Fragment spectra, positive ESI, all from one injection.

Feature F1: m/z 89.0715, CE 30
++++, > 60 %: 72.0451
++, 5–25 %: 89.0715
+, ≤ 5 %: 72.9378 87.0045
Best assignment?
Likely formula C3H8N2O ([M+H]+, ion C3H9N2O+). The spectrum may be mixed. Eluted at 15.8 min.
Peak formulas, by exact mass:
72.0451 C3H6NO+ loss of NH3
89.0715 C3H9N2O+ (precursor)
Candidates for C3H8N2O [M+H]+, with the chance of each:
0.07 1,1-Dimethylurea, CN(C)C(N)=O
0.07 beta-alaninamide, NCCC(N)=O
0.86 other

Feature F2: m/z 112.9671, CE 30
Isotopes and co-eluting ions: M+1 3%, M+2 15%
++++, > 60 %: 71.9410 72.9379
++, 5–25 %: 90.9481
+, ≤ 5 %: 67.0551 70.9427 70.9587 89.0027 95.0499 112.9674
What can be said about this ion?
Likely inorganic or metal-containing ion. Eluted at 15.8 min.

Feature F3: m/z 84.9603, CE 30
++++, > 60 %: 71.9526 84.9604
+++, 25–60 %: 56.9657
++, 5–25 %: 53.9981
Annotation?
Likely inorganic or metal-containing ion. A better scan would help confirm this. Eluted at 15.8 min.

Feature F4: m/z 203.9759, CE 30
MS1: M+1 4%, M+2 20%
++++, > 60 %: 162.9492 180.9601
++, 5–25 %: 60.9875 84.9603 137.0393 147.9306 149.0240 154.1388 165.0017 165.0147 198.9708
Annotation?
Likely inorganic or metal-containing ion. Eluted at 15.8 min.

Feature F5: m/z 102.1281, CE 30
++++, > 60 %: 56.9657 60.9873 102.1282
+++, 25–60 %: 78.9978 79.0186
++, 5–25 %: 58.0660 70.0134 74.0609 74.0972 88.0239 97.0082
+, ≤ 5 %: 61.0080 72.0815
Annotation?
Best ion formula, uncertain: C6H16N+. A better scan would help confirm this. Much of the strong signal is not assigned to this ion. The spectrum may be mixed. Eluted at 15.8 min.

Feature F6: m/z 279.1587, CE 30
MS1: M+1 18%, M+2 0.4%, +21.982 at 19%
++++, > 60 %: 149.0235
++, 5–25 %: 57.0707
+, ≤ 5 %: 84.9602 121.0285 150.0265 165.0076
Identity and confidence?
[M+H]+ of C16H22O4; a weak lead is Dibutyl phthalate, CCCCOC(=O)c1ccccc1C(=O)OCCCC or something close to it. Eluted at 15.8 min.
Peak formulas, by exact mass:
57.0707 C4H9+
149.0235 C8H5O3+
Candidates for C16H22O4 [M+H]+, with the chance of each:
0.68 Dibutyl phthalate, CCCCOC(=O)c1ccccc1C(=O)OCCCC
0.09 Diisobutyl phthalate, CC(C)COC(=O)c1ccccc1C(=O)OCC(C)C
0.23 other

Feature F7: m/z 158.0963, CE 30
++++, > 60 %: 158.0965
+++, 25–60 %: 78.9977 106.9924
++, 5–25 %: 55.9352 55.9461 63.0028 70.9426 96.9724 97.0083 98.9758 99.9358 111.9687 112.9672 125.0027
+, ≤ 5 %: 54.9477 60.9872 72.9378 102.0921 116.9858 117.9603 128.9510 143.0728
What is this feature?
Likely inorganic or metal-containing ion. A better scan would help confirm this. The spectrum may be mixed. Eluted at 15.8 min.

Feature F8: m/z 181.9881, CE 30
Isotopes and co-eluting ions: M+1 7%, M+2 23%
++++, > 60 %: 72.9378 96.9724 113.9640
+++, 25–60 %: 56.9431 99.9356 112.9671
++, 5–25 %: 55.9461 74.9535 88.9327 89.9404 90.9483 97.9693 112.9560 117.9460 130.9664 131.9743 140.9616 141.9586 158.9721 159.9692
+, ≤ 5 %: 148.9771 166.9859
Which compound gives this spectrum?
Likely inorganic or metal-containing ion. Eluted at 15.8 min.

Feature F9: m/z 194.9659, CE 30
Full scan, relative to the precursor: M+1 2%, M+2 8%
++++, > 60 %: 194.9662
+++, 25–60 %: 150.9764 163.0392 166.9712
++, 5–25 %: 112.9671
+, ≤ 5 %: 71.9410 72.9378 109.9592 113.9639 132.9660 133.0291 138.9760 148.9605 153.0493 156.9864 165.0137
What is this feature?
Likely inorganic or metal-containing ion. Eluted at 15.8 min.

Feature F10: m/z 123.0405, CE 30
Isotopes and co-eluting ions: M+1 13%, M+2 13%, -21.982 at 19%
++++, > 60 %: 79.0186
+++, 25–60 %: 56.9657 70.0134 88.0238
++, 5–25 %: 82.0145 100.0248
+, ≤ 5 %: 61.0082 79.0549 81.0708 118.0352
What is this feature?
Probably not a sample metabolite as such: magnesium adduct ion, MgC4H7N2O+. Eluted at 15.8 min.

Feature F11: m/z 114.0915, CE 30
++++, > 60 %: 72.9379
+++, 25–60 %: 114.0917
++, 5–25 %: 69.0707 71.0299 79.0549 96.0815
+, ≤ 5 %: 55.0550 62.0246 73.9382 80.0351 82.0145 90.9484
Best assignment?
Best ion formula, uncertain: C6H12NO+. Much of the strong signal is not assigned to this ion. The spectrum may be mixed. Eluted at 15.8 min.

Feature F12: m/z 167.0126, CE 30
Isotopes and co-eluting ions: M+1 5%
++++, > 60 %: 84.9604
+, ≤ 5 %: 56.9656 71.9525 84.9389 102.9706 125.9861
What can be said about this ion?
Likely inorganic or metal-containing ion. Eluted at 15.8 min.

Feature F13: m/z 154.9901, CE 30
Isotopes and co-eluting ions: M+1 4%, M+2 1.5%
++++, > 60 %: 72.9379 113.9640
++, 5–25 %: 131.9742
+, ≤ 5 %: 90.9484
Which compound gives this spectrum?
Likely inorganic or metal-containing ion. Eluted at 15.8 min.

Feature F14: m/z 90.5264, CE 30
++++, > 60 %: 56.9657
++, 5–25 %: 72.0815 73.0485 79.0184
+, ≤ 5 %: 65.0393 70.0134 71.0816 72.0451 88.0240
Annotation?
No annotation. Eluted at 15.8 min.

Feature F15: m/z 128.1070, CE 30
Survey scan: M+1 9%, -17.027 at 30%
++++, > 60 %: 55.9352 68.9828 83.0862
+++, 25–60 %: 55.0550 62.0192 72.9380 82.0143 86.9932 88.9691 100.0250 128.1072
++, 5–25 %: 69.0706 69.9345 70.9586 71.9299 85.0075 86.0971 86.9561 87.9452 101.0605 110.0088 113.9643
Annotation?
Best ion formula, uncertain: C7H14NO+. A better scan would help confirm this. Much of the strong signal is not assigned to this ion. Eluted at 15.8 min.

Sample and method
Organism: Homo sapiens
Mass spectrometer: Thermo Q Exactive Orbitrap
Strain: T24 bladder cancer cell line
Treatment: normoxia (control)
Method: positive mode, reversed phase
Material: cultured cells
Time: 24 h
Sample: sample source: T24 cells
Data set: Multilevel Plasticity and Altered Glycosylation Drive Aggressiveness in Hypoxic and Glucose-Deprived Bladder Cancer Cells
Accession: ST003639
